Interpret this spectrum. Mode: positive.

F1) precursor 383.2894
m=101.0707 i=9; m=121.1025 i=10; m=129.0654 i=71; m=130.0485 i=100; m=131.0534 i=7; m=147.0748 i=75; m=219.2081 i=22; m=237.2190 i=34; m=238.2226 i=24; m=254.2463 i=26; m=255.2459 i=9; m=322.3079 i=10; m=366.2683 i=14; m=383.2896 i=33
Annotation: C21H39N2O4+; most likely C21H38N2O4 as [M+H]+. No structure assigned. Likely class: Carboxylic acids and derivatives. Estimated probability 0.89. RT = 352 s.
Peak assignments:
  383.2896: C21H39N2O4+ (precursor)
  254.2463: C16H32NO+
  237.2190: C16H29O+
  147.0748: C5H11N2O3+
  130.0485: C5H8NO3+
  129.0654: C5H9N2O2+
  101.0707: C4H9N2O+

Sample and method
Species: Homo sapiens
MS platform: maXis
Material: skin swab
Study: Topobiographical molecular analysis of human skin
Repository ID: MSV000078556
